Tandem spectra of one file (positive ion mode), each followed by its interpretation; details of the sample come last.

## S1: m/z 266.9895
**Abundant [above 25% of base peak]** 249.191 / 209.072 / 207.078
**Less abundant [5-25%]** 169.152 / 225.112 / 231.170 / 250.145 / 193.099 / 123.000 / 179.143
Likely inorganic or metal-containing ion. A better scan would help confirm this. Estimated probability 0.78. Observed at 5169 s.

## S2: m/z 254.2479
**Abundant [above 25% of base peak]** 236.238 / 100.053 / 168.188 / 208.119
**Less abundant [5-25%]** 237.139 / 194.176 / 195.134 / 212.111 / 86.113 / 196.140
Tentative composition C16H32NO+. Some main peaks are unassigned, so the spectrum may be mixed. Observed at 5128 s.

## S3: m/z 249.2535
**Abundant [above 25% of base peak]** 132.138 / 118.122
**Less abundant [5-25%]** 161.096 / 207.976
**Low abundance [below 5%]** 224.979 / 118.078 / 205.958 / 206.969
Small ions: 132.138 C7H18NO+, 118.122 C6H16NO+. Observed at 5162 s.

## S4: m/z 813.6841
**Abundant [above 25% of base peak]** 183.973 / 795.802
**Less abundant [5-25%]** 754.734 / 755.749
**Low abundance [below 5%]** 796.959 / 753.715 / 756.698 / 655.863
Tentative composition C47H94N2O6P+. A better scan would help confirm this. Observed at 5137 s.

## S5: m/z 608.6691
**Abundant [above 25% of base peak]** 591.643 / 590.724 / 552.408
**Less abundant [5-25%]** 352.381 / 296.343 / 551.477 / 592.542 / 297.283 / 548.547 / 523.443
Tentative composition C41H86NO+. A better scan would help confirm this. Observed at 5165 s.

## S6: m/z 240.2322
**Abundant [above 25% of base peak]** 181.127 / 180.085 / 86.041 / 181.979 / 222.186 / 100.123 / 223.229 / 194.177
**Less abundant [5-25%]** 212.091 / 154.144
Tentative composition C15H30NO+. A better scan would help confirm this. Some main peaks are unassigned, so the spectrum may be mixed. Observed at 5154 s.

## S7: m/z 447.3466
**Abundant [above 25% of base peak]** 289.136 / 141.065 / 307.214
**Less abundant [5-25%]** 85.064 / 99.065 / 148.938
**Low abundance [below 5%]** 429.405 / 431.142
Tentative composition C28H47O4+. A better scan would help confirm this. Some main peaks are unassigned, so the spectrum may be mixed. Observed at 5151 s.

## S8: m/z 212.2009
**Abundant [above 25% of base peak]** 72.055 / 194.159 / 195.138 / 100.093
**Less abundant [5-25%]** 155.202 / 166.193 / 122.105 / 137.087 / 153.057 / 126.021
Tentative composition C13H26NO+. A better scan would help confirm this. Some main peaks are unassigned, so the spectrum may be mixed. Observed at 5147 s.

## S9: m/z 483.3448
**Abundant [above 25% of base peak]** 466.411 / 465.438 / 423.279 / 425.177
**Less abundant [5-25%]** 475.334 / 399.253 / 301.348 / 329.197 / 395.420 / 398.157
Tentative composition C29H48NaO4+. Another ion of the same compound would help confirm this. Observed at 5138 s.

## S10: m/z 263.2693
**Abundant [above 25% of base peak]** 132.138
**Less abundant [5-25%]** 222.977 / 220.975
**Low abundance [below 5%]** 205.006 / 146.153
Tentative composition C14H35N2O2+. Estimated probability 0.81. Observed at 5133 s.
Annotated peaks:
132.138 C7H18NO+ (loss of C7H17NO)

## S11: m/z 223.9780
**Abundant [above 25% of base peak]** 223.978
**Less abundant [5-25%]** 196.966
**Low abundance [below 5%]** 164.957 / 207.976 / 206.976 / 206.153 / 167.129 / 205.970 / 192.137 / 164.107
Likely inorganic or metal-containing ion. Estimated probability 0.80. Observed at 5183 s.

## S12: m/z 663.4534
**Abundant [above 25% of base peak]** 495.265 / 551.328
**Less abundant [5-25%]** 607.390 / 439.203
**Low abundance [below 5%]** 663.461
Likely Tris(2,4-di-tert-butylphenyl)phosphate, CC(C)(C)c1ccc(OP(=O)(Oc2ccc(C(C)(C)C)cc2C(C)(C)C)Oc2ccc(C(C)(C)C)cc2C(C)(C)C)c(C(C)(C)C)c1 (C42H63O4P, [M+H]+). Class: Organic phosphoric acids and derivatives. Estimated probability 0.80. Observed at 5135 s.
Possible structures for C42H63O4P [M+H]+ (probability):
Tris(2,4-di-tert-butylphenyl)phosphate, CC(C)(C)c1ccc(OP(=O)(Oc2ccc(C(C)(C)C)cc2C(C)(C)C)Oc2ccc(C(C)(C)C)cc2C(C)(C)C)c(C(C)(C)C)c1 (0.80)
tris(3,5-ditert-butylphenyl) phosphate, CC(C)(C)c1cc(OP(=O)(Oc2cc(C(C)(C)C)cc(C(C)(C)C)c2)Oc2cc(C(C)(C)C)cc(C(C)(C)C)c2)cc(C(C)(C)C)c1 (0.04)
other (0.16)
Annotated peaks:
439.203 C26H32O4P+
495.265 C30H40O4P+ (loss of C12H24)
551.328 C34H48O4P+ (loss of C8H16)
607.390 C38H56O4P+ (loss of C4H8)
663.461 precursor

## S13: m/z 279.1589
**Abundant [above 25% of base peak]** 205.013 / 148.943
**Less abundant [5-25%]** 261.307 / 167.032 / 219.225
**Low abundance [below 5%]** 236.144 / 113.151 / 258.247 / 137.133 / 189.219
Composition C16H23O4+; not identified further. A better scan would help confirm this. Some main peaks are unassigned, so the spectrum may be mixed. Observed at 5155 s.

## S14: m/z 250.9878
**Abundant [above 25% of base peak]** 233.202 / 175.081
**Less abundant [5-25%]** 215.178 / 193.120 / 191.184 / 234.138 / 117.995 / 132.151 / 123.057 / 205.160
Likely inorganic or metal-containing ion. A better scan would help confirm this. Estimated probability 0.78. Observed at 5149 s.

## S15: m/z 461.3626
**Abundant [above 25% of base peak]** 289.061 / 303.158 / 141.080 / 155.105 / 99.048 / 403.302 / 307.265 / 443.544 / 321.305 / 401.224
Composition C29H49O4+; not identified further. A better scan would help confirm this. Some main peaks are unassigned, so the spectrum may be mixed. Observed at 5158 s.

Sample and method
Organism or sample type: Homo sapiens
Instrument: LTQ Orbitrap Velos
Preparation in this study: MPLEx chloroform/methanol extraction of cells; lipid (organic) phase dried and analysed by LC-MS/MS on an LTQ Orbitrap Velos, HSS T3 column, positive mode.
Time: 36 h
Material: primary lung fibroblasts
Method: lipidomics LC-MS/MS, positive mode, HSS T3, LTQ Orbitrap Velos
Treatment: mock infection (no virus)
Study: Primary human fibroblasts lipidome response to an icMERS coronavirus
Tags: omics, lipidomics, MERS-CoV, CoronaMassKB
